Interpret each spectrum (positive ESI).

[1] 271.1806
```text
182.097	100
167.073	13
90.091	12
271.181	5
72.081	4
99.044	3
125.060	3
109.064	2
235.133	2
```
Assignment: [M+H]+ of C17H22N2O, probably Doxylamine, CN(C)CCOC(C)(c1ccccc1)c1ccccn1. Likely class: Benzene and substituted derivatives. RT = 1.7 min.
Fragment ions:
  90.091 C4H12NO+ (*OCCN(C)C)
  167.073 C12H9N+•
  182.097 C13H12N+ (*C(C)(c1ccccc1)c1ccccn1)
  271.181 precursor
Possible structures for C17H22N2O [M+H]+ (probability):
  Doxylamine, CN(C)CCOC(C)(c1ccccc1)c1ccccn1: 0.87
  not listed: 0.13

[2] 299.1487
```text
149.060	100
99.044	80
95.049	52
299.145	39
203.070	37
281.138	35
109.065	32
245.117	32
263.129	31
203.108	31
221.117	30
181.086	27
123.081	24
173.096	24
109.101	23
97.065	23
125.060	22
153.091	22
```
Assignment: Tentative composition C15H23O6+. RT = 2.5 min.
Fragment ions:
  95.049 C6H7O+
  97.065 C6H9O+
  99.044 C5H7O2+
  109.065 C7H9O+ (loss of C8H14O5)
  109.101 C8H13+ (loss of C7H10O6)
  125.060 C7H9O2+ (loss of C8H14O4)
  149.060 C9H9O2+ (loss of C6H14O4)
  153.091 C9H13O2+ (loss of C6H10O4)
  173.096 C12H13O+ (loss of C3H10O5)
  181.086 C10H13O3+ (loss of C5H10O3)
  203.070 C12H11O3+ (loss of C3H12O3)
  203.108 C13H15O2+ (loss of C2H8O4)
  221.117 C13H17O3+ (loss of C2H6O3)
  245.117 C15H17O3+ (loss of 3 H2O)
  263.129 C15H19O4+ (loss of 2 H2O)
  281.138 C15H21O5+ (loss of H2O)

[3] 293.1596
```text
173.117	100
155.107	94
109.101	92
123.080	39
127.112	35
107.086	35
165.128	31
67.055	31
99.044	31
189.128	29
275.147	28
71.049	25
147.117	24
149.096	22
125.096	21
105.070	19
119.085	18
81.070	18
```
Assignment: Tentatively the lipid MG 10:1;O3 (C13H24O7, [M+H]+). RT = 2.7 min.
Fragment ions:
  67.055 C5H7+
  71.049 C4H7O+
  81.070 C6H9+
  99.044 C5H7O2+ (loss of C8H18O5)
  105.070 C8H9+ (loss of C5H16O7)
  107.086 C8H11+ (loss of C5H14O7)
  109.101 C8H13+ (loss of C5H12O7)
  119.085 C9H11+ (loss of C4H14O7)
  125.096 C8H13O+ (loss of C5H12O6)
  127.112 C8H15O+ (loss of C5H10O6)
  147.117 C11H15+ (loss of C2H10O7)
  149.096 C10H13O+ (loss of C3H12O6)
  155.107 C9H15O2+ (loss of C4H10O5)
  165.128 C11H17O+ (loss of C2H8O6)
  173.117 C9H17O3+ (loss of C4H8O4)

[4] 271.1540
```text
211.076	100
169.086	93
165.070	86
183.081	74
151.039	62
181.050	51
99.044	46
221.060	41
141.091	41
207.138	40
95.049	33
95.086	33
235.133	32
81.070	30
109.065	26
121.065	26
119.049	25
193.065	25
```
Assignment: Ion C14H23O5+, likely [M+H]+ of C14H22O5; structure open. RT = 2.8 min.
Fragment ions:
  81.070 C6H9+ (loss of C8H14O5)
  95.049 C6H7O+ (loss of C8H16O4)
  95.086 C7H11+ (loss of C7H12O5)
  99.044 C5H7O2+ (loss of C9H16O3)
  109.065 C7H9O+ (loss of C7H14O4)
  119.049 C8H7O+ (loss of C6H16O4)
  121.065 C8H9O+ (loss of C6H14O4)
  141.091 C8H13O2+ (loss of C6H10O3)
  169.086 C9H13O3+ (loss of C5H10O2)
  183.081 C13H11O+ (loss of CH12O4)
  207.138 C13H19O2+ (loss of CH2O2 + H2O)
  235.133 C14H19O3+ (loss of 2 H2O)

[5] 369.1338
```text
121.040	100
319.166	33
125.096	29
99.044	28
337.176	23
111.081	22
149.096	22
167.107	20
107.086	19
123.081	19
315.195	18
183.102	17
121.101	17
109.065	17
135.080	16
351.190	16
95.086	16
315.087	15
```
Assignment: Low-mass fragments fit 167.107 C10H15O2+, 149.096 C10H13O+, 135.080 C9H11O+, 125.096 C8H13O+, 121.101 C9H13+, 111.081 C7H11O+, 109.065 C7H9O+, 107.086 C8H11+, 99.044 C5H7O2+, 95.086 C7H11+. RT = 2.9 min

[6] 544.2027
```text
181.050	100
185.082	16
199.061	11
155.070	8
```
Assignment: Tentatively COc1cc(C(=O)OCC2OC(Oc3cc(OC)c(OC)c(OC)c3)C(O)C(O)C2O)cc(OC)c1O or a related isomer (C24H30O13, [M+NH4]+). Likely class: Tannins. RT = 3.1 min.
Fragment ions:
  155.070 C8H11O3+
  181.050 C9H9O4+
  185.082 C9H13O4+
  199.061 C9H11O5+
Possible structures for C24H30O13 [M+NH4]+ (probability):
  COc1cc(C(=O)OCC2OC(Oc3cc(OC)c(OC)c(OC)c3)C(O)C(O)C2O)cc(OC)c1O: 0.38
  not listed: 0.62

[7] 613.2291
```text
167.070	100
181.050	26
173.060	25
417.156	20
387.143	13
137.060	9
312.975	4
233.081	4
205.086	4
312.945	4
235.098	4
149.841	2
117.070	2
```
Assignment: Tentative composition C32H37O12+. RT = 3.3 min.
Fragment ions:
  137.060 C8H9O2+
  167.070 C9H11O3+
  173.060 C11H9O2+
  181.050 C9H9O4+
  205.086 C12H13O3+
  233.081 C13H13O4+
  235.098 C13H15O4+
  387.143 C21H23O7+
  417.156 C22H25O8+ (loss of C10H12O4)

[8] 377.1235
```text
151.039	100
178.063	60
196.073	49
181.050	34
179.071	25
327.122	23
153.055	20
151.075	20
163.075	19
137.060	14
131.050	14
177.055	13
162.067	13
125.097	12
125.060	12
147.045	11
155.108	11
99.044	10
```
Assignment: Ion C19H21O8+, likely [M+H]+ of C19H20O8; structure open. RT = 3.3 min.
Fragment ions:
  99.044 C5H7O2+
  125.060 C7H9O2+
  125.097 C8H13O+
  131.050 C9H7O+
  137.060 C8H9O2+
  147.045 C9H7O2+
  151.039 C8H7O3+
  151.075 C9H11O2+
  153.055 C8H9O3+
  155.108 C9H15O2+
  162.067 C10H10O2+•
  163.075 C10H11O2+
  177.055 C10H9O3+
  178.063 C10H10O3+•
  179.071 C10H11O3+ (loss of C9H10O5)
  181.050 C9H9O4+ (loss of C10H12O4)
  196.073 C10H12O4+•

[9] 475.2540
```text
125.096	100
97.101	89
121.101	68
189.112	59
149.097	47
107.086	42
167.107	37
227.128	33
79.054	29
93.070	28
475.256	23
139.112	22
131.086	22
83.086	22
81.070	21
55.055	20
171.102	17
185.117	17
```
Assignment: Tentative formulas, best first: C23H39O10+ (96% of fragment height). Under C23H39O10+: peaks explained: 227.128 C12H19O4+, 189.112 C9H17O4+, 185.117 C10H17O3+, 171.102 C9H15O3+, 167.107 C10H15O2+, 149.097 C10H13O+, 139.112 C9H15O+, 131.086 C10H11+, 125.096 C8H13O+, 121.101 C9H13+, 107.086 C8H11+, 97.101 C7H13+, 93.070 C7H9+, 83.086 C6H11+, 81.070 C6H9+, 79.054 C6H7+, 55.055 C4H7+. RT = 3.6 min

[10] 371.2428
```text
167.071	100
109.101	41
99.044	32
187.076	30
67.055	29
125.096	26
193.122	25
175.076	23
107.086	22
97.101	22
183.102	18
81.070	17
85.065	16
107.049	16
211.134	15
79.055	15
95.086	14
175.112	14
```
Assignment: Ion C20H35O6+, likely [M+H]+ of C20H34O6; structure open. RT = 4.0 min.
Fragment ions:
  67.055 C5H7+
  79.055 C6H7+
  81.070 C6H9+
  85.065 C5H9O+
  95.086 C7H11+
  97.101 C7H13+
  99.044 C5H7O2+
  107.049 C7H7O+
  107.086 C8H11+
  109.101 C8H13+
  125.096 C8H13O+
  167.071 C9H11O3+
  175.076 C11H11O2+ (loss of C9H24O4)
  175.112 C12H15O+ (loss of C8H20O5)
  183.102 C10H15O3+ (loss of C10H20O3)
  187.076 C12H11O2+ (loss of C8H24O4)
  193.122 C12H17O2+ (loss of C8H18O4)
  211.134 C12H19O3+ (loss of C8H16O3)

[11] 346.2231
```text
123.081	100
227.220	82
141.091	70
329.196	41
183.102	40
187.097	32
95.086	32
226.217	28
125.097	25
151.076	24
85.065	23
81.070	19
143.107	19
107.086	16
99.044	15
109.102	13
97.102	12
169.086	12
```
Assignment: Tentative composition C17H32NO6+. RT = 4.1 min.
Fragment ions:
  81.070 C6H9+
  85.065 C5H9O+
  95.086 C7H11+
  97.102 C7H13+
  99.044 C5H7O2+
  107.086 C8H11+
  109.102 C8H13+
  125.097 C8H13O+
  141.091 C8H13O2+
  143.107 C8H15O2+
  151.076 C9H11O2+ (loss of C8H21NO4)
  169.086 C9H13O3+ (loss of C8H19NO3)
  183.102 C10H15O3+ (loss of C7H17NO3)
  187.097 C9H15O4+ (loss of C8H17NO2)
  226.217 C14H28NO+ (loss of C3H4O5)
  329.196 C17H29O6+ (loss of NH3)

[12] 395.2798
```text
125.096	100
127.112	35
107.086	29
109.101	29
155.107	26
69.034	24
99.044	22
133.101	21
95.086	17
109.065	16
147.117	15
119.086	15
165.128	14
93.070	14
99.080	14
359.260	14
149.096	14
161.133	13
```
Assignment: Tentative composition C23H39O5+. The call may need more than this one scan. RT = 4.2 min.
Fragment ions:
  69.034 C4H5O+
  93.070 C7H9+
  95.086 C7H11+
  99.044 C5H7O2+
  99.080 C6H11O+
  107.086 C8H11+
  109.065 C7H9O+
  109.101 C8H13+
  119.086 C9H11+
  125.096 C8H13O+
  127.112 C8H15O+
  133.101 C10H13+
  147.117 C11H15+
  149.096 C10H13O+
  155.107 C9H15O2+
  161.133 C12H17+
  165.128 C11H17O+

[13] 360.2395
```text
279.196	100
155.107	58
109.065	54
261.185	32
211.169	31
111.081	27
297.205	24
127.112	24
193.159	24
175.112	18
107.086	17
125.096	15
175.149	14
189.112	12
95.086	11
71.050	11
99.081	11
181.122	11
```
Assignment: Low-mass fragments fit 155.107 C9H15O2+, 127.112 C8H15O+, 125.096 C8H13O+, 111.081 C7H11O+, 109.065 C7H9O+, 107.086 C8H11+, 99.081 C6H11O+, 95.086 C7H11+, 71.050 C4H7O+. RT = 4.4 min

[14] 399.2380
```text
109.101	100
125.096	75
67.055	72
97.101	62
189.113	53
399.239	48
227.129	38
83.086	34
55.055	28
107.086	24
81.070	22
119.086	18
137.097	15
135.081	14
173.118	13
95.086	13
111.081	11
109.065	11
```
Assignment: Ion C21H35O7+, likely [M+H]+ of C21H34O7; structure open. RT = 4.4 min.
Fragment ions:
  55.055 C4H7+
  67.055 C5H7+
  81.070 C6H9+
  83.086 C6H11+
  95.086 C7H11+
  97.101 C7H13+
  107.086 C8H11+
  109.065 C7H9O+
  109.101 C8H13+
  111.081 C7H11O+
  119.086 C9H11+
  125.096 C8H13O+
  135.081 C9H11O+
  137.097 C9H13O+
  173.118 C9H17O3+
  189.113 C9H17O4+
  227.129 C12H19O4+ (loss of C9H16O3)
  399.239 precursor

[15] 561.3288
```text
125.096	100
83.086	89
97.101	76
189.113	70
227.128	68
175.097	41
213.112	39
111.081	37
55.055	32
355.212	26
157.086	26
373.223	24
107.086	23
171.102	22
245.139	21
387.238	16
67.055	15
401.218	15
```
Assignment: Tentative composition C28H49O11+. RT = 4.5 min.
Fragment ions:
  55.055 C4H7+
  67.055 C5H7+
  83.086 C6H11+
  97.101 C7H13+
  107.086 C8H11+
  111.081 C7H11O+
  125.096 C8H13O+
  157.086 C8H13O3+
  171.102 C9H15O3+
  175.097 C8H15O4+
  189.113 C9H17O4+
  213.112 C11H17O4+
  227.128 C12H19O4+
  245.139 C12H21O5+
  355.212 C19H31O6+
  373.223 C19H33O7+ (loss of C9H16O4)
  387.238 C20H35O7+ (loss of C8H14O4)
  401.218 C20H33O8+ (loss of C8H16O3)

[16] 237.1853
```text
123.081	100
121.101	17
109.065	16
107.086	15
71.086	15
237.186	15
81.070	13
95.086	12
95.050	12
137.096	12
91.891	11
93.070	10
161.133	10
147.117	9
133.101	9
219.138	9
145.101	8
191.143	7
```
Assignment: Ion C15H25O2+, likely [M+H]+ of C15H24O2; structure open. RT = 4.7 min.
Fragment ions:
  71.086 C5H11+ (loss of C10H14O2)
  81.070 C6H9+ (loss of C9H16O2)
  93.070 C7H9+ (loss of C8H16O2)
  95.050 C6H7O+ (loss of C9H18O)
  95.086 C7H11+ (loss of C8H14O2)
  107.086 C8H11+ (loss of C7H14O2)
  109.065 C7H9O+ (loss of C8H16O)
  121.101 C9H13+ (loss of C6H12O2)
  133.101 C10H13+ (loss of C5H12O2)
  137.096 C9H13O+ (loss of C6H12O)
  147.117 C11H15+ (loss of C4H10O2)
  161.133 C12H17+ (loss of C3H8O2)
  191.143 C13H19O+ (loss of C2H6O)
  237.186 precursor

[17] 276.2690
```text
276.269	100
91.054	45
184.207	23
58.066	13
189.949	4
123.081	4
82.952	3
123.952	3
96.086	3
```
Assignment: Likely Benzyl-dimethyl-decylammonium, CCCCCCCCCC[N+](C)(C)Cc1ccccc1 or a close isomer (C19H34N, [M]+). Likely class: Benzene and substituted derivatives. RT = 4.8 min.
Fragment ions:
  58.066 C3H8N+
  91.054 C7H7+ (loss of C12H27N)
  184.207 C12H26N+ (loss of C7H8)
  276.269 precursor
Possible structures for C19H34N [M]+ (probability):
  Benzyl-dimethyl-decylammonium, CCCCCCCCCC[N+](C)(C)Cc1ccccc1: 0.74
  not listed: 0.26

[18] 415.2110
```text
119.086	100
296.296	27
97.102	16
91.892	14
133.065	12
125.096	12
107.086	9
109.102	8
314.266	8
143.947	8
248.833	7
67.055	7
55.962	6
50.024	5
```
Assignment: Low-mass fragments fit 125.096 C8H13O+, 119.086 C9H11+, 107.086 C8H11+, 97.102 C7H13+, 67.055 C5H7+. Tentative formulas, best first: C24H31O6+ (52% of fragment height). RT = 5.1 min

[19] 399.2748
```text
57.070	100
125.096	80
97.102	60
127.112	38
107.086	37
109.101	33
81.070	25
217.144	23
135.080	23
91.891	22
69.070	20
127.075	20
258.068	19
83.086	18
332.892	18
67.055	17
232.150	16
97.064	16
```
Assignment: Low-mass fragments fit 135.080 C9H11O+, 127.112 C8H15O+, 125.096 C8H13O+, 109.101 C8H13+, 107.086 C8H11+, 97.102 C7H13+, 97.064 C6H9O+, 83.086 C6H11+, 81.070 C6H9+, 69.070 C5H9+, 67.055 C5H7+. RT = 5.8 min

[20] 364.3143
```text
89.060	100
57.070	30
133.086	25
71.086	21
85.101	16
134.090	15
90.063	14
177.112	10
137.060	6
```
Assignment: Ion C20H43O5+, likely [M+H]+ of C20H42O5; structure open. What was isolated is the M+1 isotope of that ion. RT = 5.9 min

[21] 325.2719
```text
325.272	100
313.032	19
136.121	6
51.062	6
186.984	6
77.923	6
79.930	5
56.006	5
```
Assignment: The ion is C18H38NaO3+. This ion alone may not settle the call. RT = 6.6 min

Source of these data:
Source: Homo sapiens
Mass spectrometer: Q Exactive
Material: skin swab
Title: Pharm vs Control Skin study
